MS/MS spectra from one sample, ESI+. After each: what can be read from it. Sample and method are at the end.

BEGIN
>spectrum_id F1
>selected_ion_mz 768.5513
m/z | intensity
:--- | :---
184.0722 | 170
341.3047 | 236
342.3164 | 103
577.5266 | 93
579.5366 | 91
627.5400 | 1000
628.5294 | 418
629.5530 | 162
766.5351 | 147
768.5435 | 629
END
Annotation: No confident formula. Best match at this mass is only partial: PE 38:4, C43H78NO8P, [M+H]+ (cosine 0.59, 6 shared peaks). Eluted at 574 s.

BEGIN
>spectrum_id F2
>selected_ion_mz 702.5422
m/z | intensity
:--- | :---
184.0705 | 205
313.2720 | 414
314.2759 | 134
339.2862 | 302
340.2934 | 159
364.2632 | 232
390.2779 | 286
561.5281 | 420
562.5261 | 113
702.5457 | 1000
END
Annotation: Composition C39H77NO7P+; not identified further. Likely class: Glycerophospholipids. (p = 0.98). Eluted at 591 s.
Peak formulas, by exact mass: 702.5457 precursor; 562.5261 C33H73NO3P+; 390.2779 C20H41NO4P+; 364.2632 C25H34NO+; 339.2862 C21H39O3+; 313.2720 C19H37O3+

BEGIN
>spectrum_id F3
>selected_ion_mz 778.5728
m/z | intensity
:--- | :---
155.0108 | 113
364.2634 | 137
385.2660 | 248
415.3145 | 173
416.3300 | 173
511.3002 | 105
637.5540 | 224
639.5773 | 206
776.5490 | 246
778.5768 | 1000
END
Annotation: Best ion formula, uncertain: C45H81NO7P+. Eluted at 583 s.

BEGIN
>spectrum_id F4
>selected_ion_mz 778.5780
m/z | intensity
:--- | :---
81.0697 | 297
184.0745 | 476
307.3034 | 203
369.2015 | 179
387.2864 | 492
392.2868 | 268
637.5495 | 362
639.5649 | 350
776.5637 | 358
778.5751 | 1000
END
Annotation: No confident formula. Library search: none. Eluted at 621 s.

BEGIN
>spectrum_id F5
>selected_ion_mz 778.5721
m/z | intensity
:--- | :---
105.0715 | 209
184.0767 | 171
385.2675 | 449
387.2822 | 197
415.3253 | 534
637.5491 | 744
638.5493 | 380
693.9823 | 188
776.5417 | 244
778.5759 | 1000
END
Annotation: Best ion formula, uncertain: C45H81NO7P+. Eluted at 531 s.

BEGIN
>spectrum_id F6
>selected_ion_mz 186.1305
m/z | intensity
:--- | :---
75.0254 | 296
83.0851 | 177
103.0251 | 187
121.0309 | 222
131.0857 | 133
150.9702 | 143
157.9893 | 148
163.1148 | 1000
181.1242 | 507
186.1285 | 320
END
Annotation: No confident formula. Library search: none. Eluted at 153 s.

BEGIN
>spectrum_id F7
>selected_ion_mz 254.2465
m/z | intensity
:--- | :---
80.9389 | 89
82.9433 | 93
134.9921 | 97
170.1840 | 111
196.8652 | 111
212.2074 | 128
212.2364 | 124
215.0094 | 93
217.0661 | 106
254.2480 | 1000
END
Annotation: Best ion formula, uncertain: C16H32NO+. This scan alone may not settle the call. Eluted at 758 s.

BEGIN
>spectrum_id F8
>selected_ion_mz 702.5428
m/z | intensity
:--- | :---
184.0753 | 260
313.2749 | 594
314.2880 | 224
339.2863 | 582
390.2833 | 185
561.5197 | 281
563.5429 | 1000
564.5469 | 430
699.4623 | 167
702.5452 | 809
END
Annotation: Best ion formula, uncertain: C39H77NO7P+. Eluted at 633 s.

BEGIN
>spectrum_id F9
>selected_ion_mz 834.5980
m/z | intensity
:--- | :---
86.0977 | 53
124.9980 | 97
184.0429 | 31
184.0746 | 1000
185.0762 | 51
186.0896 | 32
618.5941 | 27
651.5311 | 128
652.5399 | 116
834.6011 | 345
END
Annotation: Likely formula C48H84NO8P ([M+H]+, ion C48H85NO8P+). Likely class: Glycerophospholipids. (p = 0.94). Eluted at 590 s.
Peak formulas, by exact mass: 834.6011 precursor; 184.0746 C12H10NO+

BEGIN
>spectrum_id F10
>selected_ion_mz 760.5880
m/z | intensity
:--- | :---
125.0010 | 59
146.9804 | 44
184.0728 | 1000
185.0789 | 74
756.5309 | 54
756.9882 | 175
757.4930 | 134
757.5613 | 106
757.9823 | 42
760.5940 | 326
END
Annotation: Likely formula C42H82NO8P ([M+H]+, ion C42H83NO8P+). Likely class: Glycerophospholipids. (p = 0.88). Eluted at 764 s.
Peak formulas, by exact mass: 184.0728 C5H15NO4P+

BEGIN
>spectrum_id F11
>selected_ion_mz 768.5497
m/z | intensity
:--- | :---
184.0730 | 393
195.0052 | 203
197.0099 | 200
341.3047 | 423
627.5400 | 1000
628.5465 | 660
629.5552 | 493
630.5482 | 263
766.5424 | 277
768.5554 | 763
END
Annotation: Best ion formula, uncertain: C43H79NO8P+. Eluted at 602 s.

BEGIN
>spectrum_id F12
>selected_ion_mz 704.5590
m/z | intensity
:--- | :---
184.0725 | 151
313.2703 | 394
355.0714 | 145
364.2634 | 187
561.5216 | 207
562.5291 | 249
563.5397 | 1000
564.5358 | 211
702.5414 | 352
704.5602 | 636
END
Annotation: Best ion formula, uncertain: C39H79NO7P+. Likely class: Glycerophospholipids. (p = 0.78). Eluted at 651 s.
Peak formulas, by exact mass: 704.5602 precursor; 564.5358 C36H70NO3+; 563.5397 C37H71O3+; 562.5291 C33H73NO3P+; 561.5216 C37H69O3+; 364.2634 C25H34NO+; 313.2703 C19H37O3+; 184.0725 C5H15NO4P+

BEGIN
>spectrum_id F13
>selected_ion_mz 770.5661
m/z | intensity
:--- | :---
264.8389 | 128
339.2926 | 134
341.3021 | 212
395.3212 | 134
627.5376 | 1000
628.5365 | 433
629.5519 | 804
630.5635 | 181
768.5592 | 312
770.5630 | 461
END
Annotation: Best ion formula, uncertain: C43H81NO8P+. Eluted at 613 s.

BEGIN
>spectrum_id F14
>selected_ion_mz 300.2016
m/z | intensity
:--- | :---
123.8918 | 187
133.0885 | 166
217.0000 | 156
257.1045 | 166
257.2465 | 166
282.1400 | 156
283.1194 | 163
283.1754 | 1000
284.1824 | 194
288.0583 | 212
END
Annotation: Mass differences fit NH3 to 283.1754. No confident formula. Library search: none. Eluted at 114 s.

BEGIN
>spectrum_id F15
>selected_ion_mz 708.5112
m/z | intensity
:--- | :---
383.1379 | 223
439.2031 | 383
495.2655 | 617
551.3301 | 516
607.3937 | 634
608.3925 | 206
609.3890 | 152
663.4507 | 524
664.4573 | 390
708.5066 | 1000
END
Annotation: Best ion formula, uncertain: C49H67NNaO+. (p = 0.57). Eluted at 805 s.
Peak formulas, by exact mass: 708.5066 precursor; 664.4573 C47H61NaO+•; 663.4507 C47H60NaO+ loss of C2H7N; 609.3890 C42H52NNaO+•; 608.3925 C43H53NaO+•; 551.3301 C39H44NaO+; 495.2655 C35H36NaO+; 439.2031 C31H28NaO+; 383.1379 C27H20NaO+

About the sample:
Mass spectrometer: maXis
Run type: blank
Dataset: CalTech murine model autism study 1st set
